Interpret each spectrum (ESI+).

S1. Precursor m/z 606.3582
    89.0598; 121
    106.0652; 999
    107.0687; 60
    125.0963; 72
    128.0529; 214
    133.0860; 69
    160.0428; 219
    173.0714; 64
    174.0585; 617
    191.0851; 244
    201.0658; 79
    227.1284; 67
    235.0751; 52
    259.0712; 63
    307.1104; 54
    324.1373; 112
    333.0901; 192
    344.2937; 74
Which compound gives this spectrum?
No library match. Formula: undetermined. Small ions: 125.0963 C8H13O+, 106.0652 C7H8N+, 89.0598 C4H9O2+. Eluted at 239 s.

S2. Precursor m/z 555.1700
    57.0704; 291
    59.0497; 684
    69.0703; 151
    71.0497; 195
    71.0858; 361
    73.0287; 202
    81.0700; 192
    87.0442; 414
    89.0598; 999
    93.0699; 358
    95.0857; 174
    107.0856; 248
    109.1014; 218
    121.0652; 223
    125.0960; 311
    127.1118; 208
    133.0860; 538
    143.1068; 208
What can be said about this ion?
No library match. Ranked ion formulas (unconfirmed): C25H31O14+, score 0.83. Assuming C25H31O14+: peaks explained: 143.1068 C8H15O2+, 133.0860 C6H13O3+, 127.1118 C8H15O+, 125.0960 C8H13O+, 121.0652 C8H9O+, 109.1014 C8H13+, 107.0856 C8H11+, 95.0857 C7H11+, 93.0699 C7H9+, 89.0598 C4H9O2+, 87.0442 C4H7O2+, 81.0700 C6H9+, 73.0287 C3H5O2+, 71.0858 C5H11+, 71.0497 C4H7O+, 69.0703 C5H9+, 59.0497 C3H7O+, 57.0704 C4H9+. Eluted at 246 s.

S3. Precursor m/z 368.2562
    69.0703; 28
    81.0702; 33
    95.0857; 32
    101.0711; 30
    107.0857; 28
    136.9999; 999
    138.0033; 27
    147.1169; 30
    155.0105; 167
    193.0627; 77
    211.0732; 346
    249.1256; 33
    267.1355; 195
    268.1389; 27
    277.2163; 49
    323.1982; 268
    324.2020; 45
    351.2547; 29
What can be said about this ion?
Tentative composition C17H39NO5P+. Confidence 0.51. Eluted at 246 s.
Peaks:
  323.1982 = C15H32O5P+ (C2H7N lost)
  267.1355 = C11H24O5P+ (C6H15N lost)
  211.0732 = C7H16O5P+ (C10H23N lost)
  193.0627 = C7H14O4P+ (C10H25NO lost)
  155.0105 = C3H8O5P+
  136.9999 = C3H6O4P+

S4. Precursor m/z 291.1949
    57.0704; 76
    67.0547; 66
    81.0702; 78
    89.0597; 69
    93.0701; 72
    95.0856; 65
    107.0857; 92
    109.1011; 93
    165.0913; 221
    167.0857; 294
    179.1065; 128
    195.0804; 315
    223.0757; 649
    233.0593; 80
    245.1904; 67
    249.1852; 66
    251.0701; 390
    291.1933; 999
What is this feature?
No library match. Formula: undetermined. Losses from the precursor: C2H2O to 249.1852, CH2O2 to 245.1904. Small ions: 109.1011 C8H13+, 107.0857 C8H11+, 95.0856 C7H11+, 93.0701 C7H9+, 89.0597 C4H9O2+, 81.0702 C6H9+, 67.0547 C5H7+, 57.0704 C4H9+. Eluted at 247 s.

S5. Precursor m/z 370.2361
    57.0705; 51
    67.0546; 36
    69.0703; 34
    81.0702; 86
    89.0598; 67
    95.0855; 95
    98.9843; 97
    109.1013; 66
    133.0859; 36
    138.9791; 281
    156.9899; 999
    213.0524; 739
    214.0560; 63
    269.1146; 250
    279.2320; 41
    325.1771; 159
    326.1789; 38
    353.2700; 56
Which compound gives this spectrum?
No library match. Formula: undetermined. Losses from the precursor: C2H7N to 325.1771. Small ions: 109.1013 C8H13+, 95.0855 C7H11+, 89.0598 C4H9O2+, 81.0702 C6H9+, 57.0705 C4H9+. Eluted at 249 s.

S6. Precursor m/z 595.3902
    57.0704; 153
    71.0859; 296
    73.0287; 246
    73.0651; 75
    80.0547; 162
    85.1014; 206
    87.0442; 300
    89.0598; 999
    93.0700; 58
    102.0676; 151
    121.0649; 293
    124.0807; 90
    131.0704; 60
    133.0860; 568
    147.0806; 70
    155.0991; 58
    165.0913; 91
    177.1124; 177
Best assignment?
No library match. Formula: undetermined. Small ions: 93.0700 C7H9+, 89.0598 C4H9O2+, 87.0442 C4H7O2+, 85.1014 C6H13+, 73.0651 C4H9O+, 73.0287 C3H5O2+, 71.0859 C5H11+, 57.0704 C4H9+. Commonly read as 89.0598 (polyethylene glycol unit), though other structures fit. Eluted at 260 s.

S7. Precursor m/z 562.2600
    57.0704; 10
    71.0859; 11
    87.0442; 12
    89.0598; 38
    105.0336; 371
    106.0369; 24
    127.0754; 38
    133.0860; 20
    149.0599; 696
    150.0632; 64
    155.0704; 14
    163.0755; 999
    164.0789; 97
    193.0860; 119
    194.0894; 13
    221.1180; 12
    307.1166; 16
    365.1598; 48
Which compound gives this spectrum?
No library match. Ranked ion formulas (unconfirmed): C24H40N3O12+, score 0.13. Eluted at 263 s.

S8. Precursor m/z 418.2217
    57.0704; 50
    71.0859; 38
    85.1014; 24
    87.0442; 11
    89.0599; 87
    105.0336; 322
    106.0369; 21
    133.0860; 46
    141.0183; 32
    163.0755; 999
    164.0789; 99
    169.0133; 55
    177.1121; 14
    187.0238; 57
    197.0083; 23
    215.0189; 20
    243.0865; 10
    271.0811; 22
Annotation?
C23H32NO6+; most likely C23H28O6 as [M+NH4]+. No structure assigned. Confidence 0.87. Eluted at 272 s.
Peaks:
  187.0238 = C7H7O6+
  169.0133 = C7H5O5+
  163.0755 = C10H11O2+
  105.0336 = C7H5O+
  57.0704 = C4H9+
Chance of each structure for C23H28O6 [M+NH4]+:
  2-[2-(2-benzoyloxypropoxy)propoxy]propyl benzoate, CC(COC(=O)c1ccccc1)OCC(C)OCC(C)OC(=O)c1ccccc1, p=0.49
  3-[3-(3-benzoyloxypropoxy)propoxy]propyl benzoate, O=C(OCCCOCCCOCCCOC(=O)c1ccccc1)c1ccccc1, p=0.06
  CC(COC(=O)c1ccccc1)OCC(C)OC(C)COC(=O)c1ccccc1 (in silico), p=0.03
  none of these, p=0.42

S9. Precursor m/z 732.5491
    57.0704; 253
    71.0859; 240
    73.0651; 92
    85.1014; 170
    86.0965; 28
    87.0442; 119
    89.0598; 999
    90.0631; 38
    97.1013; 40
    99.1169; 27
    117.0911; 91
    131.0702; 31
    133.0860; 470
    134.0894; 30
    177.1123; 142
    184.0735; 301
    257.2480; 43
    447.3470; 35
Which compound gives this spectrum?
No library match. Formula: undetermined. Small ions: 89.0598 C4H9O2+, 87.0442 C4H7O2+, 85.1014 C6H13+, 73.0651 C4H9O+, 71.0859 C5H11+, 57.0704 C4H9+. Commonly read as 89.0598 (polyethylene glycol unit), though other structures fit. Eluted at 274 s.

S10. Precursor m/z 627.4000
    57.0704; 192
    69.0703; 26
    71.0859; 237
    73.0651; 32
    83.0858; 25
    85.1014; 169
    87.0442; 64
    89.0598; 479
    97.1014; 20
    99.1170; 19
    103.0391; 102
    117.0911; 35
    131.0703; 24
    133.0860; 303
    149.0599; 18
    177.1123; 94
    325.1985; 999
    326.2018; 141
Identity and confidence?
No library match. Formula: undetermined. Small ions: 103.0391 C4H7O3+, 89.0598 C4H9O2+, 87.0442 C4H7O2+, 85.1014 C6H13+, 71.0859 C5H11+, 57.0704 C4H9+. Commonly read as 89.0598 (polyethylene glycol unit), though other structures fit. Eluted at 283 s.

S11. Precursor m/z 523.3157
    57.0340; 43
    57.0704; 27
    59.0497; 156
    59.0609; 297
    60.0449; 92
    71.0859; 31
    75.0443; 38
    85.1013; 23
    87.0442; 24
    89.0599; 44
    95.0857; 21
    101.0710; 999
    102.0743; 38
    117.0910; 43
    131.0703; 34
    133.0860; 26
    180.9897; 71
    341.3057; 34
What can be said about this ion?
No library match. Ranked ion formulas (unconfirmed): C31H43N2O5+, score 0.11. Small ions: 101.0710 C4H9N2O+, 60.0449 C2H6NO+, 59.0609 C2H7N2+, 59.0497 C3H7O+. Eluted at 283 s.

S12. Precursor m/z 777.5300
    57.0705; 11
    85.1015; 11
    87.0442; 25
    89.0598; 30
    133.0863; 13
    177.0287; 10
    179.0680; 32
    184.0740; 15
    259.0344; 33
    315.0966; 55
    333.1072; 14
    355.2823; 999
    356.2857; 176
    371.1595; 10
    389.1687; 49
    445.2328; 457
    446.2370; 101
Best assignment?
Tentative composition C39H78NaO13+. Another ion of the same compound would help confirm this. Confidence 0.71. Eluted at 284 s.
Peaks:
  355.2823 = C19H40NaO4+

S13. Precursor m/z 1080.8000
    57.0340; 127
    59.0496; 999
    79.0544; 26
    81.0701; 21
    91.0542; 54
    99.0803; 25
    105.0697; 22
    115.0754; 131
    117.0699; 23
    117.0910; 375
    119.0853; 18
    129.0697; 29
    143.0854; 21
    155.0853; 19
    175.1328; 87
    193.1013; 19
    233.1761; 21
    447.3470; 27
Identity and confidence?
[M+NH4]+ of C54H110O19; best candidate, uncertain: CC(O)COC(C)COC(C)COC(C)COC(C)COC(C)COC(C)COC(C)COC(C)COC(C)COC(C)COC(C)COC(C)COC(C)COC(C)COC(C)COC(C)COC(C)CO. Confidence 0.55. Eluted at 295 s.
Peaks:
  175.1328 = C9H19O3+
  117.0910 = C6H13O2+
  115.0754 = C6H11O2+
  91.0542 = C7H7+
  59.0496 = C3H7O+
  57.0340 = C3H5O+
Chance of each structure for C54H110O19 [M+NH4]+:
  CC(O)COC(C)COC(C)COC(C)COC(C)COC(C)COC(C)COC(C)COC(C)COC(C)COC(C)COC(C)COC(C)COC(C)COC(C)COC(C)COC(C)COC(C)CO, p=0.55
  none of these, p=0.45

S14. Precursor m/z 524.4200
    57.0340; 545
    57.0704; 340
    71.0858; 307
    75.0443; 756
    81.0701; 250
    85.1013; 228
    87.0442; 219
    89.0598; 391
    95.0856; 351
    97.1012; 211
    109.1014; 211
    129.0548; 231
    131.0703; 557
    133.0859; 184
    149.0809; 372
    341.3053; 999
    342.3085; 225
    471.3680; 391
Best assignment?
C27H58NO8+; most likely C27H54O8 as [M+NH4]+. No structure assigned. Confidence 0.98. Eluted at 296 s.
Peaks:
  471.3680 = C27H51O6+ (2 H2O + NH3 lost)
  149.0809 = C6H13O4+
  131.0703 = C6H11O3+
  129.0548 = C6H9O3+
  109.1014 = C8H13+
  97.1012 = C7H13+
  95.0856 = C7H11+
  87.0442 = C4H7O2+
  85.1013 = C6H13+
  81.0701 = C6H9+
  75.0443 = C3H7O2+
  71.0858 = C5H11+
  57.0704 = C4H9+
  57.0340 = C3H5O+
Chance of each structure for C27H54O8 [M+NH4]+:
  CCCCCCCCCCCCCCCCCC(=O)OCC(O)COCC(O)COCC(O)CO, p=0.43
  CC(C)CCCCCCCCCCCCCCC(=O)OCC(O)COCC(O)COCC(O)CO, p=0.04
  1,3-bis(2,3-dihydroxypropoxy)propan-2-yl octadecanoate, CCCCCCCCCCCCCCCCCC(=O)OC(COCC(O)CO)COCC(O)CO, p=0.03
  none of these, p=0.50

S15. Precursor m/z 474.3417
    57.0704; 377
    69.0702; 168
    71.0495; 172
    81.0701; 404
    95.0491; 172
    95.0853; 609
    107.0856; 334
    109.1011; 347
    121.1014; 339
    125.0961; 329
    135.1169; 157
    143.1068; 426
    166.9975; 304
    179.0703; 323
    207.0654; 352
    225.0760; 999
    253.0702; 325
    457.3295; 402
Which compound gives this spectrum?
Tentative composition C23H49NNaO7+. Another ion of the same compound would help confirm this. Confidence 0.69. Eluted at 296 s.
Peaks:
  179.0703 = C10H11O3+
  143.1068 = C8H15O2+
  135.1169 = C10H15+
  125.0961 = C8H13O+
  121.1014 = C9H13+
  109.1011 = C8H13+
  107.0856 = C8H11+
  95.0853 = C7H11+
  95.0491 = C6H7O+
  81.0701 = C6H9+
  71.0495 = C4H7O+
  69.0702 = C5H9+
  57.0704 = C4H9+

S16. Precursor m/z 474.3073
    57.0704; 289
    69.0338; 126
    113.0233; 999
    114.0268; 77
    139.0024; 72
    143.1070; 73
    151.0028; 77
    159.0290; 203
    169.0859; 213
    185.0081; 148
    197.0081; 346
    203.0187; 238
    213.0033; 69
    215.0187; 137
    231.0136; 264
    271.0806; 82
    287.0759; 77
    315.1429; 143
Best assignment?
Tentative composition C24H44NO8+. Confidence 0.58. Eluted at 300 s.
Peaks:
  315.1429 = C15H23O7+ (C9H21NO lost)
  231.0136 = C8H7O8+
  215.0187 = C8H7O7+
  213.0033 = C8H5O7+
  203.0187 = C7H7O7+
  197.0081 = C8H5O6+
  185.0081 = C7H5O6+
  169.0859 = C9H13O3+
  159.0290 = C6H7O5+
  143.1070 = C8H15O2+
  113.0233 = C5H5O3+
  69.0338 = C4H5O+
  57.0704 = C4H9+
Chance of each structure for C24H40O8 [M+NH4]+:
  CC(C)COC(=O)C1C(C(=O)OCC(C)C)C(C(=O)OCC(C)C)C1C(=O)OCC(C)C, p=0.23
  none of these, p=0.77

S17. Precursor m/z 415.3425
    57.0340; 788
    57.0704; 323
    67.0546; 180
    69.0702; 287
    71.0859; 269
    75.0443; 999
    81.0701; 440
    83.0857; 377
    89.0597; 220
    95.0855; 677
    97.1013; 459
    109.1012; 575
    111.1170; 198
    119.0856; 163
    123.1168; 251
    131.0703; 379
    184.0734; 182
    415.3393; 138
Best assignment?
C24H47O5+; most likely C24H46O5 as [M+H]+. No structure assigned. Confidence 0.79. Eluted at 305 s.
Peaks:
  415.3393 = precursor
  131.0703 = C6H11O3+
  123.1168 = C9H15+
  119.0856 = C9H11+
  111.1170 = C8H15+
  109.1012 = C8H13+
  97.1013 = C7H13+
  95.0855 = C7H11+
  83.0857 = C6H11+
  81.0701 = C6H9+
  75.0443 = C3H7O2+
  71.0859 = C5H11+
  69.0702 = C5H9+
  67.0546 = C5H7+
  57.0704 = C4H9+
  57.0340 = C3H5O+
Chance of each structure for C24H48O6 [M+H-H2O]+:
  3-(2,3-Dihydroxypropoxy)-2-hydroxypropyl stearate, CCCCCCCCCCCCCCCCCC(=O)OCC(O)COCC(O)CO, p=0.11
  [2-(2,3-dihydroxypropoxy)-3-hydroxypropyl] octadecanoate, CCCCCCCCCCCCCCCCCC(=O)OCC(CO)OCC(O)CO, p=0.03
  none of these, p=0.86

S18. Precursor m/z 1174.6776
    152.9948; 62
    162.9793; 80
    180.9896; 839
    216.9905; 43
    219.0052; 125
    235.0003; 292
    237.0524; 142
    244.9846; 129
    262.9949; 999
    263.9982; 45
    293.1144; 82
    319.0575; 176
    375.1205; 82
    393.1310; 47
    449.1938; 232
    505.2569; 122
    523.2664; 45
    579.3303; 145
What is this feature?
C56H106NO20P2+; most likely C28H51O10P as [2M+NH4]+. No structure assigned. Another ion of the same compound would help confirm this. Confidence 0.74. Eluted at 308 s.
Peaks:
  393.1310 = C16H26O9P+
  375.1205 = C16H24O8P+
  319.0575 = C12H16O8P+
  293.1144 = C12H22O6P+
  262.9949 = C8H8O8P+
  244.9846 = C8H6O7P+
  237.0524 = C8H14O6P+
  235.0003 = C7H8O7P+
  219.0052 = C7H8O6P+
  216.9905 = C7H6O6P+
  180.9896 = C4H6O6P+
  162.9793 = C4H4O5P+
  152.9948 = C3H6O5P+

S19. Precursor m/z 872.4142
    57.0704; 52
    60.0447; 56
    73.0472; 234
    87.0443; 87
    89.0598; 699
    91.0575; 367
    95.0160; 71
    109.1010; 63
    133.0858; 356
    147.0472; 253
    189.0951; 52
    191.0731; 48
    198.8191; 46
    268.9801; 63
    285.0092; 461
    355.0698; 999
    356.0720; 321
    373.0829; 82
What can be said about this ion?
Reads as siloxane background ion. A better scan would help confirm this. Confidence 0.93. Eluted at 311 s.

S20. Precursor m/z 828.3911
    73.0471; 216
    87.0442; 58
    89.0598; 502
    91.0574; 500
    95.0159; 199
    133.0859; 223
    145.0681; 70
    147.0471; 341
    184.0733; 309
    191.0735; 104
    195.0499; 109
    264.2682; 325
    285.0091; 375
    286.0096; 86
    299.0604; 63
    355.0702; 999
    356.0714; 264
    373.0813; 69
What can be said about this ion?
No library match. Formula: undetermined. Small ions: 89.0598 C4H9O2+, 87.0442 C4H7O2+. Commonly read as 89.0598 (polyethylene glycol unit), though other structures fit. Eluted at 311 s.

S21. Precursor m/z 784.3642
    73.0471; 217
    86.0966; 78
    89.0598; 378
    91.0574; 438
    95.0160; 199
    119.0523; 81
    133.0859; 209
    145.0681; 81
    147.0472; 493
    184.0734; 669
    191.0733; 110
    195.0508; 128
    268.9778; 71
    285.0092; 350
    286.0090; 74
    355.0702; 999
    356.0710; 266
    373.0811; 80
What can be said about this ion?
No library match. Formula: undetermined. Small ions: 89.0598 C4H9O2+, 86.0966 C5H12N+. Commonly read as 89.0598 (polyethylene glycol unit), though other structures fit. Eluted at 312 s.

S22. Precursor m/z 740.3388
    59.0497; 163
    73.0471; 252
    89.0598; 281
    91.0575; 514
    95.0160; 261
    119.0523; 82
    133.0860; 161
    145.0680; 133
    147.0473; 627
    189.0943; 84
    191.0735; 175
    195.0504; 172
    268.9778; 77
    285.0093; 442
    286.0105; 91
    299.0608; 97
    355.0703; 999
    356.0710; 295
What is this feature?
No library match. Formula: undetermined. Small ions: 89.0598 C4H9O2+, 59.0497 C3H7O+. Commonly read as 89.0598 (polyethylene glycol unit), though other structures fit. Eluted at 313 s.

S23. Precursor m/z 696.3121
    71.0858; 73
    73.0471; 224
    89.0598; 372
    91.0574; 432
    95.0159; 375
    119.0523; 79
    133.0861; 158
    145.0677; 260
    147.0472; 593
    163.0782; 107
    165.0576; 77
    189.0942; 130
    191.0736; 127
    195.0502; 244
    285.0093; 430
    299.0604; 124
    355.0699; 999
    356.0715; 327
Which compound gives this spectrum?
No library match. Formula: undetermined. Small ions: 89.0598 C4H9O2+, 71.0858 C5H11+. Commonly read as 89.0598 (polyethylene glycol unit), though other structures fit. Eluted at 314 s.

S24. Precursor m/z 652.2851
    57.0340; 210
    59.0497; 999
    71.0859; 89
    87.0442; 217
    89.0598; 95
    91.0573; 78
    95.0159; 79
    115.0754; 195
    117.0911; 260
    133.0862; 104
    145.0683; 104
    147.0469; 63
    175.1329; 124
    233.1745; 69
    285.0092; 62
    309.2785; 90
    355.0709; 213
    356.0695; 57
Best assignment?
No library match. Formula: undetermined. Small ions: 133.0862 C6H13O3+, 89.0598 C4H9O2+, 87.0442 C4H7O2+, 71.0859 C5H11+, 59.0497 C3H7O+, 57.0340 C3H5O+. Eluted at 316 s.

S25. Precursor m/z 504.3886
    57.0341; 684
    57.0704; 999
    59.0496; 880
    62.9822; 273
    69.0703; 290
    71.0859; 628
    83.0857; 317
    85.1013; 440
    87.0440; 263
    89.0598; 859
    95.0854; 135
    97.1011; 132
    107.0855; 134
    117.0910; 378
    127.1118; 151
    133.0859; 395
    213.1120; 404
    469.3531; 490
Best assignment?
Tentative composition C27H54NO7+. Eluted at 317 s.
Peaks:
  469.3531 = C27H49O6+ (H2O + NH3 lost)
  213.1120 = C11H17O4+
  127.1118 = C8H15O+
  117.0910 = C6H13O2+
  107.0855 = C8H11+
  97.1011 = C7H13+
  95.0854 = C7H11+
  87.0440 = C4H7O2+
  85.1013 = C6H13+
  83.0857 = C6H11+
  71.0859 = C5H11+
  69.0703 = C5H9+
  59.0496 = C3H7O+
  57.0704 = C4H9+
  57.0341 = C3H5O+

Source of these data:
Species: Homo sapiens
MS platform: Q Exactive
Method: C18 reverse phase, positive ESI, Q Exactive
Extract: ethanol-water (9:1)
Time: day 1
